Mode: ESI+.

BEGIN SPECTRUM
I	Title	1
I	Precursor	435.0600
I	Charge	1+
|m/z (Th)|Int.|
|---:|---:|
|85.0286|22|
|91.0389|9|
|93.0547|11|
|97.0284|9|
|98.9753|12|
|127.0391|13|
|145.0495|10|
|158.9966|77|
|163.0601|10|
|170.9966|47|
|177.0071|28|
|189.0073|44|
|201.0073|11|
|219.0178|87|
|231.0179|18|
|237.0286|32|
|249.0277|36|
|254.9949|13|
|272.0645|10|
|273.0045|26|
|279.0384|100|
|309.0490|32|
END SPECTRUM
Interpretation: Likely metal adduct ion. Confidence 0.52. Retention 20 s.

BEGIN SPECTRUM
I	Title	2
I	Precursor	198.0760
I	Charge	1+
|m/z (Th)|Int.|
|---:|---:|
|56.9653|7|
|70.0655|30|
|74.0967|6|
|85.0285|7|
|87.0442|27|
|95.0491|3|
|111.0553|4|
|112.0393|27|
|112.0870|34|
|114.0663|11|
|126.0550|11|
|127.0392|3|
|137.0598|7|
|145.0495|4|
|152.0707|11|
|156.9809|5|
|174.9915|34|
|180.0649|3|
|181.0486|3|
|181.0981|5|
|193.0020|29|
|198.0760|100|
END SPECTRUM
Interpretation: Likely calcium adduct ion: CaC3H16N3O4+. Confidence 0.56. Retention 23 s.

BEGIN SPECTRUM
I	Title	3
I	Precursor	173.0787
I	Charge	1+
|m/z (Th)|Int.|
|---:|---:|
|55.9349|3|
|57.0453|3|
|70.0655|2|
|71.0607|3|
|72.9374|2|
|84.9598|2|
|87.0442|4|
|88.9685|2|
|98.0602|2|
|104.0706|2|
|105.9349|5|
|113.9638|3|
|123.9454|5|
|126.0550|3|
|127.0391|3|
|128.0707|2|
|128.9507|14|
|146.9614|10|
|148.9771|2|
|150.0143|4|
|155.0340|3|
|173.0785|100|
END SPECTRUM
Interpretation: Small ions: 127.0391 C6H7O3+, 104.0706 C4H10NO2+, 98.0602 C5H8NO+, 71.0607 C3H7N2+, 70.0655 C4H8N+, 57.0453 C2H5N2+. No confident formula. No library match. Retention 24 s.

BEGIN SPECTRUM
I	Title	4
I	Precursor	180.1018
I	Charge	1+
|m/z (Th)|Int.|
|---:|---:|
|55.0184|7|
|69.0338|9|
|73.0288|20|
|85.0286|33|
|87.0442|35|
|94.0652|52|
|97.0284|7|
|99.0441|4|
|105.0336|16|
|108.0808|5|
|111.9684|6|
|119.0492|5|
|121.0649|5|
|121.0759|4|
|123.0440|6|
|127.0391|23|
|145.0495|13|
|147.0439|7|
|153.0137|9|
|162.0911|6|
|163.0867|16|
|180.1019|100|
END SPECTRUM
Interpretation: Neutral losses: H2O to 162.0911. Ranked ion formulas (unconfirmed): C10H14NO2+ 0.82. If right, neutral C10H13NO2, [M+H]+. Assuming C10H14NO2+: peaks explained: 162.0911 C10H12NO+, 123.0440 C7H7O2+, 121.0649 C8H9O+, 119.0492 C8H7O+, 108.0808 C7H10N+, 105.0336 C7H5O+, 99.0441 C5H7O2+, 97.0284 C5H5O2+, 94.0652 C6H8N+, 87.0442 C4H7O2+, 85.0286 C4H5O2+, 73.0288 C3H5O2+, 69.0338 C4H5O+, 55.0184 C3H3O+. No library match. Retention 24 s.

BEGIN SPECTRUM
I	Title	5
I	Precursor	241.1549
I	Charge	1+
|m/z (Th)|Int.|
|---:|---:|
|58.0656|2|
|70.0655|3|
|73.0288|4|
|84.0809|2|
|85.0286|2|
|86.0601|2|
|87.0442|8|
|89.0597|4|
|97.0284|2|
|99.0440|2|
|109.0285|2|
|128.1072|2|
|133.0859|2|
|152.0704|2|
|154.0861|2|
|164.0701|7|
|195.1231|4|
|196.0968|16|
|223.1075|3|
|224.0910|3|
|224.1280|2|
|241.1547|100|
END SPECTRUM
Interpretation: Tentative composition C12H21N2O3+. Confidence 0.58. Retention 23 s.
Annotated peaks: 58.0656: C3H8N+ | 70.0655: C4H8N+ | 73.0288: C3H5O2+ | 84.0809: C5H10N+ | 85.0286: C4H5O2+ | 86.0601: C4H8NO+ | 87.0442: C4H7O2+ | 97.0284: C5H5O2+ | 99.0440: C5H7O2+ | 109.0285: C6H5O2+ | 128.1072: C7H14NO+ | 152.0704: C8H10NO2+ | 154.0861: C8H12NO2+ | 164.0701: C9H10NO2+ | 196.0968: C10H14NO3+ | 224.1280: C12H18NO3+ | 241.1547: precursor

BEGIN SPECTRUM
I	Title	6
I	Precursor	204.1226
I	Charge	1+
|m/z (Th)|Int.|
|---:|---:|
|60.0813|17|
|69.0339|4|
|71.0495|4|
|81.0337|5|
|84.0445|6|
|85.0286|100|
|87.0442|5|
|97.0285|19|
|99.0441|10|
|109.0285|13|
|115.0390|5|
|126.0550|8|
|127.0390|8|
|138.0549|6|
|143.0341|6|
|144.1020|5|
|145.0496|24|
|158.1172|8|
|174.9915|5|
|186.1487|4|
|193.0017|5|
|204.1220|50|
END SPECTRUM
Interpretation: The ion is C9H18NO4+. This scan alone may not settle the call. Confidence 0.98. Retention 23 s.
Annotated peaks: 60.0813: C3H10N+ | 69.0339: C4H5O+ | 81.0337: C5H5O+ | 84.0445: C4H6NO+ | 85.0286: C4H5O2+ | 87.0442: C4H7O2+ | 97.0285: C5H5O2+ | 99.0441: C5H7O2+ | 109.0285: C6H5O2+ | 115.0390: C5H7O3+ | 126.0550: C6H8NO2+ | 127.0390: C6H7O3+ | 138.0549: C7H8NO2+ | 144.1020: C7H14NO2+ | 145.0496: C6H9O4+ | 158.1172: C8H16NO2+ | 204.1220: precursor

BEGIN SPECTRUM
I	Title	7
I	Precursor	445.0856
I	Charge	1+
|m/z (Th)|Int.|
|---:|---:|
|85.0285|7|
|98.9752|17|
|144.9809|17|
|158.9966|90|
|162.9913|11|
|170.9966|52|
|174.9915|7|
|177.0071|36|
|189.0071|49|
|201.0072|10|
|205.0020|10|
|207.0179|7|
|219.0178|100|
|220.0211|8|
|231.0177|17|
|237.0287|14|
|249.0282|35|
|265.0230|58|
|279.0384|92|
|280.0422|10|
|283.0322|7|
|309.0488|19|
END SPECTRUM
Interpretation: Neutral losses: C6H12O6 to 265.0230. Small ions: 85.0285 C4H5O2+. Ranked ion formulas (unconfirmed): C11H27O14P2+ 0.10. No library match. Retention 20 s.

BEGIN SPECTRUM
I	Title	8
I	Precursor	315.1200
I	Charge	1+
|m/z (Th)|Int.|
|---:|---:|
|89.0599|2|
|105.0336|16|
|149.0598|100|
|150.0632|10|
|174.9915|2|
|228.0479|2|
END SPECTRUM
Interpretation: Likely Diethylene glycol dibenzoate, O=C(OCCOCCOC(=O)c1ccccc1)c1ccccc1 (C18H18O5, [M+H]+). Confidence 0.84. Retention 24 s.
Ranked candidates for C18H18O5 [M+H]+: Diethylene glycol dibenzoate, O=C(OCCOCCOC(=O)c1ccccc1)c1ccccc1, p=0.84 | other, p=0.16
Annotated peaks: 105.0336: C7H5O+ benzoyl | 149.0598: C9H9O2+ (*CCOC(=O)c1ccccc1)

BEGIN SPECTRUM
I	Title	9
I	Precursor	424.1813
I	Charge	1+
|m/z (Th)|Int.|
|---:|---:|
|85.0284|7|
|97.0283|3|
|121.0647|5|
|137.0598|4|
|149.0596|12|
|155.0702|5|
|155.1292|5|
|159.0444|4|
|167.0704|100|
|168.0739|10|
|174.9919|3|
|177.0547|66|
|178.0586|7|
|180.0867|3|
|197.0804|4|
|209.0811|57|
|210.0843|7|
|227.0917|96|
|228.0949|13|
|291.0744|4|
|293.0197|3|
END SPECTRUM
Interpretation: Tentatively COc1cc(C(O)C(CO)OC2OC(CO)C(O)C(O)C2O)cc(OC)c1O or a related isomer (C17H26O11, [M+NH4]+). Confidence 0.51. Retention 23 s.
Ranked candidates for C17H26O11 [M+NH4]+: COc1cc(C(O)C(O)CO)cc(OC)c1OC1OC(CO)C(O)C(O)C1O, p=0.15 | COc1cc(C(O)C(CO)OC2OC(CO)C(O)C(O)C2O)cc(OC)c1O, p=0.13 | COc1cc(C(OC2OC(CO)C(O)C(O)C2O)C(O)CO)cc(OC)c1O, p=0.12 | COc1cc(C(O)C(O)COC2OC(CO)C(O)C(O)C2O)cc(OC)c1O, p=0.03 | other, p=0.57
Annotated peaks: 85.0284: C4H5O2+ | 121.0647: C8H9O+ | 149.0596: C9H9O2+ | 155.0702: C8H11O3+ | 167.0704: C9H11O3+ | 177.0547: C10H9O3+ | 209.0811: C11H13O4+ | 227.0917: C11H15O5+

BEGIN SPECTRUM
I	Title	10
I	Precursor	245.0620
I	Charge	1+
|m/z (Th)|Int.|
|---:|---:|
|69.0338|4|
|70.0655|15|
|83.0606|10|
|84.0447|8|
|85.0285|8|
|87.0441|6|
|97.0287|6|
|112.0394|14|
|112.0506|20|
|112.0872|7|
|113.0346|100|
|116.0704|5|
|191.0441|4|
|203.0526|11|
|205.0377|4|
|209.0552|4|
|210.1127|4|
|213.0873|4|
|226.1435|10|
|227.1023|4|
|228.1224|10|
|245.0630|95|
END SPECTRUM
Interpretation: Neutral losses: C2H2O to 203.0526. Small ions: 87.0441 C4H7O2+, 85.0285 C4H5O2+. No confident formula. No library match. Retention 21 s.

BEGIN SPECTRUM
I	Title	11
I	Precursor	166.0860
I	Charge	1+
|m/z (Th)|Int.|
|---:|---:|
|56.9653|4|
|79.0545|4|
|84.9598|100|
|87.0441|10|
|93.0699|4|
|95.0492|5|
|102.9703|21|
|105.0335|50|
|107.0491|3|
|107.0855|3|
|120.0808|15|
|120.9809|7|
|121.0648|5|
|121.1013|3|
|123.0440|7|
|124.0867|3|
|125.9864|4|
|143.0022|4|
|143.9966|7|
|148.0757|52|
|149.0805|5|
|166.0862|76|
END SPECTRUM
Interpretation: The ion is C9H12NO2+. Retention 23 s.

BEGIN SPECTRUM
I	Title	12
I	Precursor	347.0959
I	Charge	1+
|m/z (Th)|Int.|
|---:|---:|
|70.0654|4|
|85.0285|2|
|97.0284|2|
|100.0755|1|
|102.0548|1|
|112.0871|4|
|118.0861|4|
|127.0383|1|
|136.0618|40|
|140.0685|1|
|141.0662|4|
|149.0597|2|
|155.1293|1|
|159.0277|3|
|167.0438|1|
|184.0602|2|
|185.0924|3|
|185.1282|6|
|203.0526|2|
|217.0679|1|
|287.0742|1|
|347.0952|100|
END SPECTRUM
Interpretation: Tentative composition C12H20NaO10+. This scan alone may not settle the call. Retention 22 s.

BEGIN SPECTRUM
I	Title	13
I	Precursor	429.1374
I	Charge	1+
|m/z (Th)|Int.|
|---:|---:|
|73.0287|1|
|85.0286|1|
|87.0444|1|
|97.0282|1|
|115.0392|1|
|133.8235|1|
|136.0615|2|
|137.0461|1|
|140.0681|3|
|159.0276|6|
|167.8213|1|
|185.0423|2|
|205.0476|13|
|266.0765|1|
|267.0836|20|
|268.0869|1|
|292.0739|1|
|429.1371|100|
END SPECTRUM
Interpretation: Tentatively COc1cc(C(O)C(O)CO)cc(OC)c1OC1OC(CO)C(O)C(O)C1O or a related isomer (C17H26O11, [M+Na]+). Likely class: Organooxygen compounds. Confidence 0.67. Retention 23 s.
Ranked candidates for C17H26O11 [M+Na]+: COc1cc(C(O)C(O)CO)cc(OC)c1OC1OC(CO)C(O)C(O)C1O, p=0.67 | other, p=0.33
Annotated peaks: 73.0287: C3H5O2+ | 85.0286: C4H5O2+ | 87.0444: C4H7O2+ | 115.0392: C5H7O3+ | 185.0423: C6H10NaO5+ | 205.0476: C9H10NaO4+ | 267.0836: C11H16NaO6+ | 429.1371: precursor

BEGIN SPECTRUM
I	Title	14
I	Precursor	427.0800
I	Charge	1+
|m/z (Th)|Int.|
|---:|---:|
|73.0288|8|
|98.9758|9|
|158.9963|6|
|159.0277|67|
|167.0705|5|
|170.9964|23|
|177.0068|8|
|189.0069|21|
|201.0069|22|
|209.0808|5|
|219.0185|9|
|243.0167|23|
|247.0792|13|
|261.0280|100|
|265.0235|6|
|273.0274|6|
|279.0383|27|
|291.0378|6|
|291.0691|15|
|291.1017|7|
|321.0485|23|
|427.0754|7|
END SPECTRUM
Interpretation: Small ions: 73.0288 C3H5O2+. No confident formula. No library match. Retention 21 s.

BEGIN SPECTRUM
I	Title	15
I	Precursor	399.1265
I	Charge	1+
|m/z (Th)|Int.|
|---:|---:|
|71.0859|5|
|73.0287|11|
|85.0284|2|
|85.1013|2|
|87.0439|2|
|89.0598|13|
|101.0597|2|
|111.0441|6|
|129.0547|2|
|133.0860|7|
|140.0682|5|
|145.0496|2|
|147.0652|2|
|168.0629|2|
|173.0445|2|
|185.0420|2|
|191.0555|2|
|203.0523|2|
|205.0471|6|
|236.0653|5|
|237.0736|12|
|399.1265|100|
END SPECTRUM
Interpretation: Tentative composition C16H24NaO10+. Confidence 0.51. Retention 25 s.
Annotated peaks: 71.0859: C5H11+ | 73.0287: C3H5O2+ | 85.0284: C4H5O2+ | 85.1013: C6H13+ | 87.0439: C4H7O2+ | 89.0598: C4H9O2+ | 101.0597: C5H9O2+ | 111.0441: C6H7O2+ | 129.0547: C6H9O3+ | 133.0860: C6H13O3+ | 145.0496: C6H9O4+ | 147.0652: C6H11O4+ | 173.0445: C7H9O5+ | 185.0420: C6H10NaO5+ | 191.0555: C7H11O6+ | 203.0523: C6H12NaO6+ | 205.0471: C9H10NaO4+ | 236.0653: C10H13NaO5+• | 237.0736: C10H14NaO5+ | 399.1265: precursor

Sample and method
Sample origin: Homo sapiens
Mass spectrometer: Q Exactive
Run details: time: day 4; extract: ethanol-water (9:1); material: oral cavity swab; method: C18 reverse phase, positive ESI, Q Exactive
